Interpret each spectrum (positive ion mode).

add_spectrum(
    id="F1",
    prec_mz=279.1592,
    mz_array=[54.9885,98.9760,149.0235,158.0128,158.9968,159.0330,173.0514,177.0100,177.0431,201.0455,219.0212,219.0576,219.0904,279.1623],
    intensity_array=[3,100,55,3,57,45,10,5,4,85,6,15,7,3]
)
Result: Reads as calcium adduct ion (CaC10H27N2O4+). Elutes at 3.7 min.

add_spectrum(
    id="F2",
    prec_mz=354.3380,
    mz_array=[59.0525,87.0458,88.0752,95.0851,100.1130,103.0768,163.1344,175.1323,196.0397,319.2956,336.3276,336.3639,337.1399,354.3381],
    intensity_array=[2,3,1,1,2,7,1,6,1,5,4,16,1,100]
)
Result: Neutral losses: H2O to 336.3276. Fragments with one fitting formula: 103.0768 C5H11O2+, 100.1130 C6H14N+, 88.0752 C4H10NO+. No confident formula. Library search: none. Elutes at 3.7 min.

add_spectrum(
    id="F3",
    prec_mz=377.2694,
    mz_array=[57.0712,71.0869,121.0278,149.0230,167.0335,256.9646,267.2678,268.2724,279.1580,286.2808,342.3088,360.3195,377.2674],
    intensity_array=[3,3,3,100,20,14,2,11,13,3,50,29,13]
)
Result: Ion C23H37O4+, likely [M+H]+ of C23H36O4; structure open. Elutes at 3.8 min.
Peak formulas, by exact mass: 149.0230: C8H5O3+; 167.0335: C8H7O4+; 279.1580: C16H23O4+ (loss of C7H14); 377.2674: precursor
Candidates for C23H36O4 [M+H]+, with the chance of each: 2-O-heptan-2-yl 1-O-octyl benzene-1,2-dicarboxylate, CCCCCCCCOC(=O)c1ccccc1C(=O)OC(C)CCCCC (21%); CCCCCCCCOC(=O)c1ccccc1C(=O)OC(C)CCC(C)C (10%); CCCCCCCCOC(=O)c1ccccc1C(=O)OC(C(C)C)C(C)C (5%); 2-pentadecoxycarbonylbenzoic acid, CCCCCCCCCCCCCCCOC(=O)c1ccccc1C(=O)O (5%); not listed (59%)

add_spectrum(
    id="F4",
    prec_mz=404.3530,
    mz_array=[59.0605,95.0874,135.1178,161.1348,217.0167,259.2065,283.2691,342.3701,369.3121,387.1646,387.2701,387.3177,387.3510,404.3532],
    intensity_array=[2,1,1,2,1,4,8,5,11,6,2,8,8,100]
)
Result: Tentative composition C26H46NO2+. This scan alone may not settle the call. Elutes at 3.8 min.

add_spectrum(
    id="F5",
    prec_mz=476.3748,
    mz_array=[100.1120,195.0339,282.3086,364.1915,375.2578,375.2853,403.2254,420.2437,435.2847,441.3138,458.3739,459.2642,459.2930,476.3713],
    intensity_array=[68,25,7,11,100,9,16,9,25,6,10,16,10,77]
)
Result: Fragments with one fitting formula: 100.1120 C6H14N+. Tentative formulas, best first: C26H54NO4S+ (41% of fragment height). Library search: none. Elutes at 3.8 min.

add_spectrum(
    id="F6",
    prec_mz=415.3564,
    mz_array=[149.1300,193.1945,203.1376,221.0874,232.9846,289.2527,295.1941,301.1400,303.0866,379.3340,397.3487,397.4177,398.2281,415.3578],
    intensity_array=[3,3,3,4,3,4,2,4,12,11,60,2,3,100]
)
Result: Ion C28H47O2+, likely [M+H]+ of C28H46O2; structure open. Elutes at 3.8 min.
Peak formulas, by exact mass: 193.1945: C14H25+; 289.2527: C20H33O+; 379.3340: C28H43+ (loss of 2 H2O); 397.3487: C28H45O+ (loss of H2O); 415.3578: precursor
Candidates for C28H46O2 [M+H]+, with the chance of each: zymosterol intermediate 1a, CC(C)=CCCC(C)C1CCC2C3=C(CCC21C)C1(C)CCC(O)C(CO)C1CC3 (22%); C=C1C(=CC=C2CCCC3(C)C2CCC3C(C)CCC(C)C(C)C)CC(O)CC1O (15%); C=C(CCC(C)C1CCC2C3=C(CCC21C)C1(C)CCC(O)CC1C(O)C3)C(C)C (5%); not listed (58%)

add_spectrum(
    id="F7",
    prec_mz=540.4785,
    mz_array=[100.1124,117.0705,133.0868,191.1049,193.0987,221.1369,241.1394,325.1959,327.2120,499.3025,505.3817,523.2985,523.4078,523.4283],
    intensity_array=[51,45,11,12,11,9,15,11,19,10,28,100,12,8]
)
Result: Fragments with one fitting formula: 117.0705 C9H9+, 100.1124 C6H14N+. No confident formula. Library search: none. Elutes at 3.8 min.

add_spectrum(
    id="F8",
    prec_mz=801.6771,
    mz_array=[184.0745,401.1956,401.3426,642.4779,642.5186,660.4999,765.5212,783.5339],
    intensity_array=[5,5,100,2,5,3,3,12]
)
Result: Tentative composition C54H89O4+. Another ion of the same compound would help confirm this. Elutes at 3.9 min.
Peak formulas, by exact mass: 401.3426: C27H45O2+

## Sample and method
Sample origin: Homo sapiens
This injection: material: cultured liver cells; strain: HepG2; method: positive mode QTOF
Dataset: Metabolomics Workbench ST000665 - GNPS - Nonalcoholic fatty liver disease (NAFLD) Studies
